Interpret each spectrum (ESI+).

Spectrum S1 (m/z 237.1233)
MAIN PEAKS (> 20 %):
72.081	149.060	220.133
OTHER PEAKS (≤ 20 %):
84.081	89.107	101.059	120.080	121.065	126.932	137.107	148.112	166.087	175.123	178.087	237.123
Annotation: Ion C12H17N2O3+, likely [M+H]+ of C12H16N2O3; structure open. Likely class: Carboxylic acids and derivatives. Retention time: 59 s.
Annotated peaks: 237.123 = C12H17N2O3+ (precursor); 175.123 = C11H15N2+ (CH2O3 lost); 166.087 = C9H12NO2+ (C3H5NO lost); 149.060 = C9H9O2+ (C3H8N2O lost); 148.112 = C10H14N+ (C2H3NO3 lost); 137.107 = C8H13N2+; 121.065 = C8H9O+; 84.081 = C5H10N+; 72.081 = C4H10N+
Candidates for C12H16N2O3 [M+H]+, with the chance of each: Ala-phe, CC(N)C(=O)NC(Cc1ccccc1)C(=O)O 0.16; beta-Ala-Phe, NCCC(=O)NC(Cc1ccccc1)C(=O)O 0.10; 2-[[2-(methylamino)acetyl]amino]-3-phenylpropanoic acid, CNCC(=O)NC(Cc1ccccc1)C(=O)O (in silico) 0.03; not listed 0.71

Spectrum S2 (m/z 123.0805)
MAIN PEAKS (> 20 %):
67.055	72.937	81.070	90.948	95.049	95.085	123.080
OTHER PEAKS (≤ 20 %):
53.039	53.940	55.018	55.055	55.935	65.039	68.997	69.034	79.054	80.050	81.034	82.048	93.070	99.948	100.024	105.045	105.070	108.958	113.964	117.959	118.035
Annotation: The ion is C8H11O+. Retention time: 57 s.
Annotated peaks: 123.080 = C8H11O+ (precursor); 105.070 = C8H9+ (H2O lost); 95.085 = C7H11+ (CO lost); 95.049 = C6H7O+ (C2H4 lost); 93.070 = C7H9+ (CH2O lost); 81.070 = C6H9+ (C2H2O lost); 81.034 = C5H5O+ (C3H6 lost); 79.054 = C6H7+ (C2H4O lost); 69.034 = C4H5O+ (C4H6 lost); 67.055 = C5H7+ (C3H4O lost); 65.039 = C5H5+ (C3H6O lost); 55.055 = C4H7+ (C4H4O lost); 55.018 = C3H3O+ (C5H8 lost); 53.039 = C4H5+ (C4H6O lost)

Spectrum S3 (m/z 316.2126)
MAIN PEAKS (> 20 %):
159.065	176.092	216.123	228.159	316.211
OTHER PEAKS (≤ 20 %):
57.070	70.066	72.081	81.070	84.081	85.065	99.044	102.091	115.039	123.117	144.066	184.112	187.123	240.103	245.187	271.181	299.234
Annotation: [M+H]+ of C16H29NO5; best candidate, uncertain: COC(=O)CCC(=O)OCCN1C(C)(C)CC(O)CC1(C)C. Retention time: 67 s.
Annotated peaks: 316.211 = C16H30NO5+ (precursor); 228.159 = C12H22NO3+ (C4H8O2 lost); 216.123 = C10H18NO4+; 176.092 = C7H14NO4+; 159.065 = C7H11O4+; 115.039 = C5H7O3+; 102.091 = C5H12NO+; 99.044 = C5H7O2+; 85.065 = C5H9O+; 84.081 = C5H10N+; 72.081 = C4H10N+
Candidates for C16H29NO5 [M+H]+, with the chance of each: COC(=O)CCC(=O)OCCN1C(C)(C)CC(O)CC1(C)C 0.63; C=C(CC(=O)OC)OOCCN1C(C)(C)CC(O)CC1(C)C 0.06; COC(=O)CCC(=O)OCCN1C(C)(C)CCC(O)C1(C)C 0.03; not listed 0.28

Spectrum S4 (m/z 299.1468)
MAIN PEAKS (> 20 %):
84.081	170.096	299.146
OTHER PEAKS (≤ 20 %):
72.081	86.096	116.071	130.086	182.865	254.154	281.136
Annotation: Losses from the precursor: H2O to 281.136. Low-mass fragments fit 170.096 C12H12N+, 130.086 C6H12NO2+, 116.071 C5H10NO2+, 86.096 C5H12N+, 84.081 C5H10N+, 72.081 C4H10N+. Retention time: 64 s.

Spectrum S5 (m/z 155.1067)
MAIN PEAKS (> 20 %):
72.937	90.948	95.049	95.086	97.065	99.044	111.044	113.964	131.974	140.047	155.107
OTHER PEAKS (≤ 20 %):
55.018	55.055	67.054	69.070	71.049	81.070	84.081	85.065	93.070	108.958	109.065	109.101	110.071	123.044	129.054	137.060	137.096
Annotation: Ion C9H15O2+, likely [M+H]+ of C9H14O2; structure open. Retention time: 65 s.

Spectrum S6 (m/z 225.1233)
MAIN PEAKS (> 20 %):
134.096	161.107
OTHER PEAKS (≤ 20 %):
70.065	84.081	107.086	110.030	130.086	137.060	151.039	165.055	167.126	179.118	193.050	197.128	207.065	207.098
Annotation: [M+H]+ of C11H16N2O3; best candidate, uncertain: 2-amino-6-(2-formylpyrrol-1-yl)hexanoic acid, NC(CCCCn1cccc1C=O)C(=O)O. Likely class: Carboxylic acids and derivatives. Retention time: 66 s.
Annotated peaks: 197.128 = C10H17N2O2+ (CO lost); 179.118 = C10H15N2O+ (CH2O2 lost); 161.107 = C10H13N2+ (CH2O2 + H2O lost); 134.096 = C9H12N+ (C2H5NO3 lost); 130.086 = C6H12NO2+ (C5H5NO lost); 84.081 = C5H10N+
Candidates for C11H16N2O3 [M+H]+, with the chance of each: 2-amino-6-(2-formylpyrrol-1-yl)hexanoic acid, NC(CCCCn1cccc1C=O)C(=O)O 0.52; not listed 0.48

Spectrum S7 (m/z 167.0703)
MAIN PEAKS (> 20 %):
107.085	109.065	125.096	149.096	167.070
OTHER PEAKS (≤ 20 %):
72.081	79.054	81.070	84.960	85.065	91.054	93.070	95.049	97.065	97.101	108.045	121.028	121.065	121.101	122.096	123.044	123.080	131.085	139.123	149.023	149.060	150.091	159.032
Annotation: Ion C9H11O3+, likely [M+H]+ of C9H10O3; structure open. This scan alone may not settle the call. Retention time: 79 s.
Annotated peaks: 167.070 = C9H11O3+ (precursor); 149.060 = C9H9O2+ (H2O lost); 123.080 = C8H11O+ (CO2 lost); 123.044 = C7H7O2+ (C2H4O lost); 121.065 = C8H9O+ (CH2O2 lost); 121.028 = C7H5O2+ (C2H6O lost); 109.065 = C7H9O+ (C2H2O2 lost); 97.065 = C6H9O+ (C3H2O2 lost); 95.049 = C6H7O+ (C3H4O2 lost); 93.070 = C7H9+ (C2H2O3 lost); 91.054 = C7H7+ (C2H4O3 lost); 85.065 = C5H9O+ (C4H2O2 lost); 81.070 = C6H9+ (C3H2O3 lost); 79.054 = C6H7+ (C3H4O3 lost)
Candidates for C9H10O3 [M+H]+, with the chance of each: 4-Methoxybenzyl formate, COc1ccc(COC=O)cc1 0.10; 3-(4-hydroxyphenyl)propionic acid, O=C(O)CCc1ccc(O)cc1 0.06; COC(C(=O)O)c1ccccc1 0.03; not listed 0.81

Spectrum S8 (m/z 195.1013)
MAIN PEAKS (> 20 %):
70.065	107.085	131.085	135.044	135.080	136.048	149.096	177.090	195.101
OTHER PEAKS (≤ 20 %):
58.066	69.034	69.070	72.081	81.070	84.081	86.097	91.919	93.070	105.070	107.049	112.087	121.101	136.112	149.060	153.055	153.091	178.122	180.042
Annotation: Losses from the precursor: H2O to 177.090, CH2O2 to 149.096, C2H4O2 to 135.080, CH2O2 + H2O to 131.085. Low-mass fragments fit 153.055 C8H9O3+, 149.096 C10H13O+, 135.080 C9H11O+, 131.085 C10H11+, 107.085 C8H11+, 107.049 C7H7O+, 105.070 C8H9+, 93.070 C7H9+, 86.097 C5H12N+, 84.081 C5H10N+, 81.070 C6H9+, 72.081 C4H10N+, 70.065 C4H8N+, 69.070 C5H9+, 69.034 C4H5O+, 58.066 C3H8N+. Retention time: 69 s.

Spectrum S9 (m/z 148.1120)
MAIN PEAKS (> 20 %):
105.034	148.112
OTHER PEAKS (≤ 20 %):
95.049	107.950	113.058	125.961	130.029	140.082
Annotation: Tentative composition C10H14N+. May be an in-source fragment. Some main peaks are unassigned, so the spectrum may be mixed. Retention time: 60 s.

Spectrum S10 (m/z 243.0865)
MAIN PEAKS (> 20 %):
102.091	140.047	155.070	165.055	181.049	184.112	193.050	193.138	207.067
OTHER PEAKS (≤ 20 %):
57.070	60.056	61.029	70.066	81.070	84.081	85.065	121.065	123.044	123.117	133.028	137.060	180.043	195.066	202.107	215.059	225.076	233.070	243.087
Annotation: Losses from the precursor: H2O to 225.076. Low-mass fragments fit 155.070 C8H11O3+, 123.044 C7H7O2+, 121.065 C8H9O+, 85.065 C5H9O+, 84.081 C5H10N+, 81.070 C6H9+, 70.066 C4H8N+, 61.029 C2H5O2+, 57.070 C4H9+. Retention time: 61 s.

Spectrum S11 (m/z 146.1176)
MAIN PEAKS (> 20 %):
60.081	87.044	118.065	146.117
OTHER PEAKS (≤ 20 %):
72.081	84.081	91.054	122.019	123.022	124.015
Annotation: The ion is C7H16NO2+. This scan alone may not settle the call. Retention time: 64 s.
Annotated peaks: 146.117 = C7H16NO2+ (precursor); 87.044 = C4H7O2+ (C3H9N lost); 84.081 = C5H10N+ (C2H6O2 lost); 72.081 = C4H10N+ (C3H6O2 lost); 60.081 = C3H10N+ (C4H6O2 lost)

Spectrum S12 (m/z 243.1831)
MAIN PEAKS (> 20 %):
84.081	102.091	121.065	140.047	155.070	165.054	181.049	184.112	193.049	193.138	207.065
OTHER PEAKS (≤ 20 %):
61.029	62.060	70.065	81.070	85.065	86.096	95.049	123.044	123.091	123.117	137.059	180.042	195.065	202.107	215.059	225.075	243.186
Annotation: Low-mass fragments fit 123.117 C9H15+, 123.091 C7H11N2+, 102.091 C5H12NO+, 86.096 C5H12N+, 84.081 C5H10N+, 81.070 C6H9+, 70.065 C4H8N+, 62.060 C2H8NO+. Retention time: 68 s.

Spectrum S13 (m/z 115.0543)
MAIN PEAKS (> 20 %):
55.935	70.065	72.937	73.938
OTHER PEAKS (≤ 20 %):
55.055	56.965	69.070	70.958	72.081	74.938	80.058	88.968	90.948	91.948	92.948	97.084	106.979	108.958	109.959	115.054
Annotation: Likely inorganic or metal-containing ion. Retention time: 58 s.

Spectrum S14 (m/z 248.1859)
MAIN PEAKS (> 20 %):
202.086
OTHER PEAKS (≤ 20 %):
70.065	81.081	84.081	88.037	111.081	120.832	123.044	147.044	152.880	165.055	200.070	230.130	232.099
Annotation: Tentative composition C12H26NO4+. This scan alone may not settle the call. Retention time: 72 s.

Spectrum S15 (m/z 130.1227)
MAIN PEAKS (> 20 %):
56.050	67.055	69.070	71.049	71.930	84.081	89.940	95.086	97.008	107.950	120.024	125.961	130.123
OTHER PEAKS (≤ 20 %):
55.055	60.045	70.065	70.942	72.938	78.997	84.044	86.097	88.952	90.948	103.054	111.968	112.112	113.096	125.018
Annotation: Ion C7H16NO+, likely [M+H]+ of C7H15NO; structure open. Retention time: 67 s.

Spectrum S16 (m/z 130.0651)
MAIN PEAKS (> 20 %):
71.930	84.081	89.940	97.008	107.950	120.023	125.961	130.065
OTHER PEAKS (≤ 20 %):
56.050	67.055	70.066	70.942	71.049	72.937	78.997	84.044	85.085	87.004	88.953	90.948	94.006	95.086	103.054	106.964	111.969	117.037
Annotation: Tentative composition C9H8N+. This scan alone may not settle the call. Some main peaks are unassigned, so the spectrum may be mixed. Retention time: 59 s.

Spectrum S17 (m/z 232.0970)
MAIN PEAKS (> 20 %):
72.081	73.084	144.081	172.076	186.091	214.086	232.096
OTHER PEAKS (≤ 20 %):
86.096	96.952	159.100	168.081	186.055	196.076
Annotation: The ion is C13H14NO3+. Retention time: 64 s.
Annotated peaks: 232.096 = C13H14NO3+ (precursor); 214.086 = C13H12NO2+ (H2O lost); 196.076 = C13H10NO+ (2 H2O lost); 186.091 = C12H12NO+ (CH2O2 lost); 186.055 = C11H8NO2+ (C2H6O lost); 172.076 = C11H10NO+ (C2H4O2 lost); 168.081 = C12H10N+ (CH2O2 + H2O lost); 144.081 = C10H10N+ (C3H4O3 lost)
Candidates for C13H13NO3 [M+H]+, with the chance of each: 2-(1,3,4,9-tetrahydropyrano[3,4-b]indol-1-yl)acetic acid, O=C(O)CC1OCCc2c1[nH]c1ccccc21 0.24; 5-(1H-indol-3-yl)-2-oxopentanoic acid, O=C(O)C(=O)CCCc1c[nH]c2ccccc12 0.04; not listed 0.72

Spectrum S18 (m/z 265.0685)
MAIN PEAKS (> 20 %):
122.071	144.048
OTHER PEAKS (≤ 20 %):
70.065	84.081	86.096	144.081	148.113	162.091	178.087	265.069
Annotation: Low-mass fragments fit 122.071 C6H8N3+, 86.096 C5H12N+, 84.081 C5H10N+. Retention time: 63 s.

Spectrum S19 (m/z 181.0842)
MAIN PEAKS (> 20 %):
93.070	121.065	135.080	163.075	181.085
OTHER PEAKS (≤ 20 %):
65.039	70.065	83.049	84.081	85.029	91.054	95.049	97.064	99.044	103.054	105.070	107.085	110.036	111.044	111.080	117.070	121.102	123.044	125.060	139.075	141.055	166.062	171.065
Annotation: Low-mass fragments fit 141.055 C7H9O3+, 139.075 C8H11O2+, 135.080 C9H11O+, 125.060 C7H9O2+, 123.044 C7H7O2+, 121.065 C8H9O+, 117.070 C9H9+, 111.080 C7H11O+, 111.044 C6H7O2+, 107.085 C8H11+, 105.070 C8H9+, 103.054 C8H7+, 99.044 C5H7O2+, 97.064 C6H9O+, 95.049 C6H7O+, 93.070 C7H9+, 91.054 C7H7+, 85.029 C4H5O2+, 83.049 C5H7O+, 70.065 C4H8N+. Retention time: 78 s.

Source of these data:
Source given for the study: environmental samples
Mass spectrometer: Q Exactive
Method: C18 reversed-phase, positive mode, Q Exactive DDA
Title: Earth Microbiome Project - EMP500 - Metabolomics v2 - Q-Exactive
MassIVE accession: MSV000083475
